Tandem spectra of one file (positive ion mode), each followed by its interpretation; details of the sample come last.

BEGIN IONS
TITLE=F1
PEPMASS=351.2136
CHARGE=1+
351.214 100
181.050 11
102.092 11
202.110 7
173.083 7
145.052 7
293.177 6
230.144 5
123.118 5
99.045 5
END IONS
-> Small ions: 145.052 C7H5N4+, 102.092 C5H12NO+. No confident formula. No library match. Observed at 3.0 min.

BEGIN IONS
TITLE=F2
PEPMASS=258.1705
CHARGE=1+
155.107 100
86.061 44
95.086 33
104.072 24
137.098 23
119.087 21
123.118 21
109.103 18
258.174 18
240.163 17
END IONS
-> Ion formula C13H24NO4+; adduct and structure open. A better scan would help confirm this. Observed at 3.2 min.

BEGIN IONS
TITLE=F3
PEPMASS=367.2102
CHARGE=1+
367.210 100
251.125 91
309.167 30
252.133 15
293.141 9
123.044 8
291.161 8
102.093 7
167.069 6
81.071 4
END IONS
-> Likely formula C18H32O6 ([M+Na]+, ion C18H32NaO6+). Observed at 3.0 min.

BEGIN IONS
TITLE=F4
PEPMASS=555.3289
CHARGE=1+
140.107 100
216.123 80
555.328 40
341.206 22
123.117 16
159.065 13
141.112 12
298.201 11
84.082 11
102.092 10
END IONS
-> Small ions: 140.107 C8H14NO+, 102.092 C5H12NO+, 84.082 C5H10N+. No confident formula. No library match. Observed at 3.1 min.

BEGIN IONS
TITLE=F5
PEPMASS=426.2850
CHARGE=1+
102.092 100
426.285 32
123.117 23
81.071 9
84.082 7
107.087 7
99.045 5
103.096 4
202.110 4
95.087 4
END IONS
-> Ion formula probably C23H40NO6+. Observed at 3.2 min.
Possible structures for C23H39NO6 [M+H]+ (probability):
  COCC1OCC2(C)C(CCC3(C)C(CC(=O)N4CCCC4CO)C(O)CCC23)O1: 0.17
  not listed: 0.83

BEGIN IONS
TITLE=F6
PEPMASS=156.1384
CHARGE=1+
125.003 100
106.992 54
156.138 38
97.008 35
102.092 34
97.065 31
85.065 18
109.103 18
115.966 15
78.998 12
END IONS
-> Losses from the precursor: C3H9N to 97.065. Assigned ions: 97.065 C6H9O+, 85.065 C5H9O+. Ion formula C9H18NO+; adduct and structure open. Much of the strong signal is not assigned to this ion. Observed at 3.0 min.

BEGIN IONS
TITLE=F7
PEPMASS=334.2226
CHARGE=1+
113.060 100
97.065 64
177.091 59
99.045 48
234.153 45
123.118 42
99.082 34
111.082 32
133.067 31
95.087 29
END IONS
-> Ion formula probably C16H32NO6+. A better scan would help confirm this. Observed at 3.2 min.

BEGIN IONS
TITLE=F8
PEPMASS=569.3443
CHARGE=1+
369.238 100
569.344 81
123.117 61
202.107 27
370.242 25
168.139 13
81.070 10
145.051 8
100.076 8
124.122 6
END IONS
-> Small ions: 168.139 C10H18NO+, 145.051 C7H5N4+, 81.070 C6H9+. No confident formula. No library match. Observed at 3.1 min.

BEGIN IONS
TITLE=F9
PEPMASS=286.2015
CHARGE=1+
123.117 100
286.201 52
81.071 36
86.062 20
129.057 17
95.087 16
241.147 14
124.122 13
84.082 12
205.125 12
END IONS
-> Ion formula C15H28NO4+; adduct and structure open. A better scan would help confirm this. Observed at 3.1 min.

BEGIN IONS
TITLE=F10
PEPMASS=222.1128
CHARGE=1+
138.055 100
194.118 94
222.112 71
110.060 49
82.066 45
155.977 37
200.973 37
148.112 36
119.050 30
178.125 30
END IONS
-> Losses from the precursor: CO to 194.118, C2H2O3 to 148.112. Ion formula C12H16NO3+; adduct and structure open. A better scan would help confirm this. Observed at 3.1 min.

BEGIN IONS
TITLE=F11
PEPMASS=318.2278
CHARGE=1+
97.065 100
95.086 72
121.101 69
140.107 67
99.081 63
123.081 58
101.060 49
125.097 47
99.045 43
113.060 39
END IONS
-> Likely formula C16H31NO5 ([M+H]+, ion C16H32NO5+). Likely class: Carboxylic acids and derivatives. A better scan would help confirm this. Observed at 3.0 min.

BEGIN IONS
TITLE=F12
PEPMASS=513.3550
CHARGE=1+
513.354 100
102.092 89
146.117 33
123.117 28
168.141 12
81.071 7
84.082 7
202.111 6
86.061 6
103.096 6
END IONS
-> Small ions: 102.092 C5H12NO+. No confident formula. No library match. Observed at 3.1 min.

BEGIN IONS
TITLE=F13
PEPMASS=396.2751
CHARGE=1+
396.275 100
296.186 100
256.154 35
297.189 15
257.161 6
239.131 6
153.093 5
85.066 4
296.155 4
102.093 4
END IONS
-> Formula candidates: C22H38NO5+, score 0.25. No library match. Observed at 3.1 min.

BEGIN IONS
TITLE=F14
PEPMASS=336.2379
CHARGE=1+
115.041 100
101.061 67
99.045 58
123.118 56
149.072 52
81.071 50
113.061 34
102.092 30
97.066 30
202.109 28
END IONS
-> Ion formula probably C16H34NO6+. This ion alone may not settle the call. Observed at 3.1 min.

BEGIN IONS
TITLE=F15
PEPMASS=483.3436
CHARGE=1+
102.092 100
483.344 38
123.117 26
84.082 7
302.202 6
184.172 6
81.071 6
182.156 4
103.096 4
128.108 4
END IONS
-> Small ions: 102.092 C5H12NO+. Formula candidates: C26H47N2O6+, score 0.12. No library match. Observed at 3.0 min.

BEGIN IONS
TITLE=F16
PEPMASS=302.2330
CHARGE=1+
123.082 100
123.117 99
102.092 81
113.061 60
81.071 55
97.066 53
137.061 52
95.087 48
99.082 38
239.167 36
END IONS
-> Ion formula C16H32NO4+; adduct and structure open. Observed at 3.1 min.

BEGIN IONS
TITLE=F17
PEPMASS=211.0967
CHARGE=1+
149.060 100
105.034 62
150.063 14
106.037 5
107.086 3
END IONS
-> [M+H]+ of C11H14O4, probably 2-(2-Hydroxyethoxy)ethyl benzoate, O=C(OCCOCCO)c1ccccc1. Likely class: Benzene and substituted derivatives. Observed at 3.0 min.
Possible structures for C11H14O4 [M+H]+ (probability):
  2-(2-Hydroxyethoxy)ethyl benzoate, O=C(OCCOCCO)c1ccccc1: 0.75
  not listed: 0.25

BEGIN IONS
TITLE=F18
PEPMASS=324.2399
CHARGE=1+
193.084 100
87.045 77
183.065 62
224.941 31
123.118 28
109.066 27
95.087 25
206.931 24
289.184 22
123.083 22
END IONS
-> No confident formula. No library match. Observed at 3.1 min.

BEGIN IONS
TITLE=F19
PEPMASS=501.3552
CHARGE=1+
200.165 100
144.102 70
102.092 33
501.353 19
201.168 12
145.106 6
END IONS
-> Small ions: 144.102 C7H14NO2+, 102.092 C5H12NO+. No confident formula. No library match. Observed at 3.1 min.

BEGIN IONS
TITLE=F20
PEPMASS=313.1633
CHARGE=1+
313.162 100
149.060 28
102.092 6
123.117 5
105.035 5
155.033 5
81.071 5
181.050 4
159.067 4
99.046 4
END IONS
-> Small ions: 159.067 C8H7N4+, 102.092 C5H12NO+. No confident formula. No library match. Observed at 3.1 min.

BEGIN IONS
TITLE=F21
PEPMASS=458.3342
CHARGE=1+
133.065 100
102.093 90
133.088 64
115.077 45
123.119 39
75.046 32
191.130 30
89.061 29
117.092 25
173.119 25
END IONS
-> Ion formula C21H48NO9+; adduct and structure open. A better scan would help confirm this. Observed at 3.1 min.

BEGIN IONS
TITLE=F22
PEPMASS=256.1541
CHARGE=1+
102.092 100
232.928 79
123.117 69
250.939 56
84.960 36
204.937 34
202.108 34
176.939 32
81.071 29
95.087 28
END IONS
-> Ion formula probably C13H22NO4+. Much of the strong signal is not assigned to this ion. Observed at 3.0 min.

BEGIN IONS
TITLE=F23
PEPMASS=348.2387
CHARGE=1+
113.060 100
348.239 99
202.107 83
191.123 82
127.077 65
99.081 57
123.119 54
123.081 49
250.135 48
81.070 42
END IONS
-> Small ions: 123.081 C8H11O+, 113.060 C6H9O2+, 99.081 C6H11O+. No confident formula. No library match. Observed at 3.1 min.

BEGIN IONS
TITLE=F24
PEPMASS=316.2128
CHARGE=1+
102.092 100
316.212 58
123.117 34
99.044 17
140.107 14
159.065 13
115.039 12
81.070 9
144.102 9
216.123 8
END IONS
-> Ion formula probably C16H30NO5+. A better scan would help confirm this. Observed at 3.2 min.

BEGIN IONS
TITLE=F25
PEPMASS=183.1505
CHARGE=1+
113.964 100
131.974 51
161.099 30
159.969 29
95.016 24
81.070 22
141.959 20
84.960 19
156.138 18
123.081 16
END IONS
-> Small ions: 156.138 C9H18NO+, 123.081 C8H11O+, 81.070 C6H9+. No confident formula. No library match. Observed at 3.0 min.

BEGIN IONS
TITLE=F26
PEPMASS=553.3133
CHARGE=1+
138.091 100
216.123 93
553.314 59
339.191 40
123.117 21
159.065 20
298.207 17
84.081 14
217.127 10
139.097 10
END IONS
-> Small ions: 138.091 C8H12NO+, 84.081 C5H10N+. No confident formula. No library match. Observed at 3.0 min.

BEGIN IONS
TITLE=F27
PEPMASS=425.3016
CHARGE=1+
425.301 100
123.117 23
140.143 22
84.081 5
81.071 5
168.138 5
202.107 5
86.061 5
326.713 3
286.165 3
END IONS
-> Ion formula probably C23H41N2O5+. Observed at 3.0 min.
Possible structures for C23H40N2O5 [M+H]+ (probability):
  CC1(C)CC(OC(=O)C(CC=O)C(=O)OC2CC(C)(C)NC(C)(C)C2)CC(C)(C)N1: 0.14
  CC(=O)C(C(=O)OC1CC(C)(C)NC(C)(C)C1)C(=O)OC1CC(C)(C)NC(C)(C)C1: 0.14
  not listed: 0.72

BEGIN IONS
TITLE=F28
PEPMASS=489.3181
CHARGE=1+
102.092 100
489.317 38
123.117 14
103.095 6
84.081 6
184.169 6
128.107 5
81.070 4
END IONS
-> Small ions: 102.092 C5H12NO+, 84.081 C5H10N+. Formula candidates: C24H45N2O8+, score 0.38. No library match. Observed at 3.0 min.

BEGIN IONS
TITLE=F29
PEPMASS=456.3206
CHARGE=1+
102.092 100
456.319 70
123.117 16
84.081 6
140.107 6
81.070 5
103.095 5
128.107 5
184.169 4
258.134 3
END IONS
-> Small ions: 140.107 C8H14NO+, 102.092 C5H12NO+, 84.081 C5H10N+. No confident formula. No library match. Observed at 3.0 min.

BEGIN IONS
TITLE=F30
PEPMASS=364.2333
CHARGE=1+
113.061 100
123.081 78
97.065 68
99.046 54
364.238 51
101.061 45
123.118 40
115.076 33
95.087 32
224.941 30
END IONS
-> Small ions: 123.081 C8H11O+, 97.065 C6H9O+. No confident formula. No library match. Observed at 3.1 min.

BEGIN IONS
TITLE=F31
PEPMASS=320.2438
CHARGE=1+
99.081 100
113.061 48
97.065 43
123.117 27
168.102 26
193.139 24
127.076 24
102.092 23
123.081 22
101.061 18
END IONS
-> Ion formula probably C16H34NO5+. A better scan would help confirm this. Observed at 3.1 min.

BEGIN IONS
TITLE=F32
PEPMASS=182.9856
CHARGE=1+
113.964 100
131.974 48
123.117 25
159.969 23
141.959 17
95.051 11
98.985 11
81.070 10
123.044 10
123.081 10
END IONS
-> Reads as inorganic or metal-containing ion. Observed at 3.2 min.

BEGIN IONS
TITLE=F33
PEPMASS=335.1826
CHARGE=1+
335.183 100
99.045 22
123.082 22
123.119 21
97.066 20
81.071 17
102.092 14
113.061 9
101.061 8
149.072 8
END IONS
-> Ion formula probably C17H28NaO5+. A better scan would help confirm this. Observed at 3.0 min.

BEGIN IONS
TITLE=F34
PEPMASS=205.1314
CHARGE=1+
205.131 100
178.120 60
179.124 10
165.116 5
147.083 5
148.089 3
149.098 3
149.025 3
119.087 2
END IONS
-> Losses from the precursor: HCN to 178.120. Ion formula probably C10H18N2NaO+. A better scan would help confirm this. Observed at 3.0 min.

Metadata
Listed for the study as a whole: Homo sapiens, environmental samples
Mass spectrometer: Orbitrap (Q-Exactive)
Preparation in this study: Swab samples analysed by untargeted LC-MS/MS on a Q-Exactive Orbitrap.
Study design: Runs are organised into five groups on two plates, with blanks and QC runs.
Material: swab
